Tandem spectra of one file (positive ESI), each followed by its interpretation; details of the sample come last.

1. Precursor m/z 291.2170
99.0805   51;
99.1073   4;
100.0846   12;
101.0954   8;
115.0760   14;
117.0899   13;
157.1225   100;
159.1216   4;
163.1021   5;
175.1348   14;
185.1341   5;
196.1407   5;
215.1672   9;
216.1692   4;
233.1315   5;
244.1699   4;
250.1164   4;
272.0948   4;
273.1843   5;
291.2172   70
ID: By mass alone: 115.0760 C6H11O2+. Ranked ion formulas (unconfirmed): C15H31O5+ (score 0.61, explains 43%). The first would be C15H30O5 as [M+H]+. Retention 307 s.

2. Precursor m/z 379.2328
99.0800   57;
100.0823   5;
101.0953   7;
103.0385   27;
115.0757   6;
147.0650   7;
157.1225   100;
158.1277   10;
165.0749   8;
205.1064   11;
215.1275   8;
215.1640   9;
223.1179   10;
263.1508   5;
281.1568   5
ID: Assigned ions: 157.1225 C9H17O2+, 103.0385 C4H7O3+, 99.0800 C6H11O+. Likely formula C18H34O8 ([M+H]+, ion C18H35O8+). Confidence 0.83. Retention 250 s.

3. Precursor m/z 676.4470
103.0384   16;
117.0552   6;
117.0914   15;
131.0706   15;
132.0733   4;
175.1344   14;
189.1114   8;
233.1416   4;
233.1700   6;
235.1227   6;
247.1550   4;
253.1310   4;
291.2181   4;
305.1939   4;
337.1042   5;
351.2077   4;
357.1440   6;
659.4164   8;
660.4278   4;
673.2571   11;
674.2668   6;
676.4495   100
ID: By mass alone: 117.0552 C5H9O3+, 103.0384 C4H7O3+. Retention 273 s.

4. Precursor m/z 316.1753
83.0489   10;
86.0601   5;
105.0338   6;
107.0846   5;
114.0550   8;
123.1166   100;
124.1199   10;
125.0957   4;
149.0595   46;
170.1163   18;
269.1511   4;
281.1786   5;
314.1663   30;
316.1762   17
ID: Neutral losses: C6H10O4 to 170.1163. By mass alone: 123.1166 C9H15+, 114.0550 C5H8NO2+. Retention 238 s.

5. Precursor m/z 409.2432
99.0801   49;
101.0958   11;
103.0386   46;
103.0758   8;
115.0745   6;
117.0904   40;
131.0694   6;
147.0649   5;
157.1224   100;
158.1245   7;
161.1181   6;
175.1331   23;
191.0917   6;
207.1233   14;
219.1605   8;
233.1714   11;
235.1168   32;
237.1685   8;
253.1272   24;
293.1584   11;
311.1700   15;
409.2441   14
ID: Peaks explained: 157.1224 C9H17O2+, 99.0801 C6H11O+. Best ion formula, uncertain: C19H37O9+. Confidence 0.65. Retention 234 s.

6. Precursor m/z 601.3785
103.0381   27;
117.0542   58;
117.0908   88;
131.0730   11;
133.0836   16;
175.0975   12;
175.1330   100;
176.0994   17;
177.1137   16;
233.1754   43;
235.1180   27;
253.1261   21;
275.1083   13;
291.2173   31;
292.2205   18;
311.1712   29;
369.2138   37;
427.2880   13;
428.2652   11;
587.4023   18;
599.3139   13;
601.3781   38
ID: Fragment formulas: 175.1330 C9H19O3+, 117.0908 C6H13O2+, 117.0542 C5H9O3+. Best ion formula, uncertain: C28H57O13+. Confidence 0.59. Retention 255 s.
Candidates for C28H56O13 [M+H]+, with the chance of each: CC(O)COC(=O)OC(C)COC(C)COC(C)COCC(COCC(C)OCC(C)O)OCC(C)OCC(C)O 10%; other 90%

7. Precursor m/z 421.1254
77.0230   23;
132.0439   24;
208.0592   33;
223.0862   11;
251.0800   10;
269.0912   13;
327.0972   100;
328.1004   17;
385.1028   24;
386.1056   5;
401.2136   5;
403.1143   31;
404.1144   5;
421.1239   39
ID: Neutral losses: H2O to 403.1143, 2 H2O to 385.1028. By mass alone: 77.0230 C2H5O3+. Ranked ion formulas (unconfirmed): C19H21N2O9+ (score 0.42, explains 83%). Retention 237 s.

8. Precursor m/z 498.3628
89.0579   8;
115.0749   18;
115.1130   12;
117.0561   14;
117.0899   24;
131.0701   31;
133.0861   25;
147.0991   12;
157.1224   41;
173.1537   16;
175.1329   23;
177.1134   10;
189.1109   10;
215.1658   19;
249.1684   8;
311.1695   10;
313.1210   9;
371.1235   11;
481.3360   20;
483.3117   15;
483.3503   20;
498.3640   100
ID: Neutral losses: NH3 to 481.3360. Best ion formula, uncertain: C24H52NO9+. The call may need more than this one scan. Confidence 0.56. Retention 290 s.

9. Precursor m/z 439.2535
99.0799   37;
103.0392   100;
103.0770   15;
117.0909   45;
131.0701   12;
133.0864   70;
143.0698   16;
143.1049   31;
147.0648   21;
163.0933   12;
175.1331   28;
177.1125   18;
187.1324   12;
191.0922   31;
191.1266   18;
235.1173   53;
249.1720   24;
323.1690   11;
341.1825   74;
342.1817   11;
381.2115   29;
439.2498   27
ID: Likely formula C20H38O10 ([M+H]+, ion C20H39O10+). Confidence 0.82. Retention 221 s.

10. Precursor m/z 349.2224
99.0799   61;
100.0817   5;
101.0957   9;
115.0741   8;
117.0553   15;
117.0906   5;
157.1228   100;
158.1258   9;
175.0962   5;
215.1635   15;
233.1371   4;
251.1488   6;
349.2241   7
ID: Assigned ions: 215.1635 C12H23O3+, 157.1228 C9H17O2+, 99.0799 C6H11O+. Best ion formula, uncertain: C17H33O7+. Confidence 0.69. Retention 269 s.

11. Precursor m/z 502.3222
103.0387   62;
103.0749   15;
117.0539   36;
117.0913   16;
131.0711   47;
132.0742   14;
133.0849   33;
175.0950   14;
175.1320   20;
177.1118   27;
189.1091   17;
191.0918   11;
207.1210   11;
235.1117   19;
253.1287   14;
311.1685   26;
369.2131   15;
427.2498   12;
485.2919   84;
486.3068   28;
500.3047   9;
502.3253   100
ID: Best ion formula, uncertain: C22H48NO11+. This scan alone may not settle the call. Confidence 0.72. Retention 218 s.
Candidates for C22H44O11 [M+NH4]+, with the chance of each: CC(C)(C)OC(=O)COCCOCCOCCOCCOCCOCCOCCOCCO 24%; other 76%

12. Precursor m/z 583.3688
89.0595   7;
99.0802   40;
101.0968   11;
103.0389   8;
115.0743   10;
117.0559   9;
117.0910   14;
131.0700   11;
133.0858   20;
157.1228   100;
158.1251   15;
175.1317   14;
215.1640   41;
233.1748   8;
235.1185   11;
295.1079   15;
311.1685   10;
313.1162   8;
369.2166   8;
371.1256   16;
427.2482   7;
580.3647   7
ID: Assigned ions: 215.1640 C12H23O3+, 157.1228 C9H17O2+, 133.0858 C6H13O3+, 99.0802 C6H11O+. Best ion formula, uncertain: C28H55O12+. Confidence 0.57. Retention 301 s.
Candidates for C28H54O12 [M+H]+, with the chance of each: CCCCCCC(=O)OCCOCCOCCOCCOCCOCCOCCOCCOCCC(=O)OCC 8%; CCCCCC(=O)OCCOCCOCCOCCOCCOCCOCCOCCOCCOC(=O)CCC 8%; C1CCC(OCCOCCOCCOCCOCCOCCOCCOCCOCCOC2CCCCO2)OC1 6%; CCCCCC(=O)OCCOCCOCCOCCOCCOCCOCCOCCOCC(=O)OC(C)(C)C 4%; CCCCCCCC(=O)OCCOCCOCCOCCOCCOCCOCCOCCOCCOC(C)=O 4%; other 70%

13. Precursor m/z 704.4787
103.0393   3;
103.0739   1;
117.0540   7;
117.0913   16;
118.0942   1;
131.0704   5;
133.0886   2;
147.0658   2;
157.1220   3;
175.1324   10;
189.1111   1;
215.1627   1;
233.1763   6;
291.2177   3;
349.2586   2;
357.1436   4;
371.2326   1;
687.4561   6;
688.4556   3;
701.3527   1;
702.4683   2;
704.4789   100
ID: By mass alone: 117.0540 C5H9O3+, 103.0393 C4H7O3+. Ranked ion formulas (unconfirmed): C33H70NO14+ (score 0.19, explains 90%); C39H66N3O8+ (score 0.10, explains 94%). Retention 300 s.

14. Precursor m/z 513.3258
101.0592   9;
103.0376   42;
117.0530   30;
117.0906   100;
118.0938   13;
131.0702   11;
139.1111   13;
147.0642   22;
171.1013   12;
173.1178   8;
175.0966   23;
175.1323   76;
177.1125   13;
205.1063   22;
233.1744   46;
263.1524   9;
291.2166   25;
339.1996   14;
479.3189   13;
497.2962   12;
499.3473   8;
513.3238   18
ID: Assigned ions: 233.1744 C12H25O4+, 175.1323 C9H19O3+, 117.0906 C6H13O2+. Likely formula C24H48O11 ([M+H]+, ion C24H49O11+). Confidence 0.87. Retention 248 s.

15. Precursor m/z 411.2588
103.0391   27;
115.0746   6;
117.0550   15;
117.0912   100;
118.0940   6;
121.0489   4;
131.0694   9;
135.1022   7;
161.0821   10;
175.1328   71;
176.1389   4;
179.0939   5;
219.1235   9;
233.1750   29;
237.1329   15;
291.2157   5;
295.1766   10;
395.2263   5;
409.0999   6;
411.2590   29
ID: Assigned ions: 237.1329 C10H21O6+, 233.1750 C12H25O4+, 175.1328 C9H19O3+, 117.0912 C6H13O2+, 117.0550 C5H9O3+, 103.0391 C4H7O3+. Best ion formula, uncertain: C19H39O9+. Confidence 0.71. Retention 222 s.

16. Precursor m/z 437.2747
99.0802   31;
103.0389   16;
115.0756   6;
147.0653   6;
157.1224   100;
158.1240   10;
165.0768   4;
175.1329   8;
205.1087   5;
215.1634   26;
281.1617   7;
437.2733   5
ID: Fragment formulas: 157.1224 C9H17O2+, 99.0802 C6H11O+. Likely formula C21H40O9 ([M+H]+, ion C21H41O9+). Confidence 0.87. Retention 273 s.
Candidates for C21H40O9 [M+H]+, with the chance of each: C=CCOCC(C)OCC(C)OCC(C)OCC(C)OCCOCCOCC(=O)O (in silico) 10%; other 90%

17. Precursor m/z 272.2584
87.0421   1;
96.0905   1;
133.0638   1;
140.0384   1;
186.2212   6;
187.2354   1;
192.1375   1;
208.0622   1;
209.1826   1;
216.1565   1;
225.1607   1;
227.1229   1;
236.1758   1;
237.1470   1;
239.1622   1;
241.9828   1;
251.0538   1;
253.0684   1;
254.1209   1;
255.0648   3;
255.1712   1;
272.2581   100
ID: Ion formula C16H34NO2+; adduct and structure open. Retention 265 s.

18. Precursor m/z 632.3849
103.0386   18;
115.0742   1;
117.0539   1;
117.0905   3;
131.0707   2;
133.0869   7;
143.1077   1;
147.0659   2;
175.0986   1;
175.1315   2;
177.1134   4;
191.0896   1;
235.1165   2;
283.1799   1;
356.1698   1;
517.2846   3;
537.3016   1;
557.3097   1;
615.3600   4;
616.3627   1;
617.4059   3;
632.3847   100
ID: Neutral losses: NH3 to 615.3600. By mass alone: 143.1077 C8H15O2+, 117.0539 C5H9O3+, 103.0386 C4H7O3+. Retention 237 s.

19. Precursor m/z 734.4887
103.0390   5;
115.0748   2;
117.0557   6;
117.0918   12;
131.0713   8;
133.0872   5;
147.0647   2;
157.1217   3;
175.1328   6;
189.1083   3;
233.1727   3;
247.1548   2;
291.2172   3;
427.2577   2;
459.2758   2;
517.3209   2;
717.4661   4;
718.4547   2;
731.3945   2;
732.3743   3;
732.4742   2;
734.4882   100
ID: Neutral losses: NH3 to 717.4661. By mass alone: 117.0918 C6H13O2+, 103.0390 C4H7O3+. Retention 288 s.

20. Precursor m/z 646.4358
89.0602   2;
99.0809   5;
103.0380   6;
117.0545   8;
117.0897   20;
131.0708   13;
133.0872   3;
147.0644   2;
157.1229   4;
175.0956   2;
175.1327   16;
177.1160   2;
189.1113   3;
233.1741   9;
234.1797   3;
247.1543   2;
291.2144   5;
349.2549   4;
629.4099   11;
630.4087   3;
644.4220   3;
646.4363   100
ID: Neutral losses: NH3 to 629.4099. By mass alone: 131.0708 C6H11O3+, 117.0545 C5H9O3+, 103.0380 C4H7O3+. Ranked ion formulas (unconfirmed): C30H64NO13+ (score 0.35, explains 93%). Retention 284 s.

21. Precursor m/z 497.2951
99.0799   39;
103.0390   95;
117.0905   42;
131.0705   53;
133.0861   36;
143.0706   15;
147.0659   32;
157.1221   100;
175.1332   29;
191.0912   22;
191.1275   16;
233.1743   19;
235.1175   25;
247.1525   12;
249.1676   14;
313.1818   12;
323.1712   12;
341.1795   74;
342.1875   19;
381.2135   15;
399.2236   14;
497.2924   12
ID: Peaks explained: 341.1795 C14H29O9+, 157.1221 C9H17O2+, 131.0705 C6H11O3+, 103.0390 C4H7O3+. Likely formula C23H44O11 ([M+H]+, ion C23H45O11+). Likely class: Carboxylic acids and derivatives. Confidence 0.88. Retention 244 s.

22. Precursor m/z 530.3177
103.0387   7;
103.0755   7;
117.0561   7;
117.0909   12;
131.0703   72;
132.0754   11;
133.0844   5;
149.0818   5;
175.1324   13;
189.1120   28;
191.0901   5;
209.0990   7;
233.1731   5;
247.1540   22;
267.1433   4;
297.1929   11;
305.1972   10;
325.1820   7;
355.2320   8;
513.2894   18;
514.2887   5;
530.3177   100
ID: Neutral losses: NH3 to 513.2894. By mass alone: 103.0387 C4H7O3+. Retention 234 s.

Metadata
MS platform: maXis
Study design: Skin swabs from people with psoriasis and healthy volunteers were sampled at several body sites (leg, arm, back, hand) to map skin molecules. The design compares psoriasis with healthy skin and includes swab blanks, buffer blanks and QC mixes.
Run type: blank
Project: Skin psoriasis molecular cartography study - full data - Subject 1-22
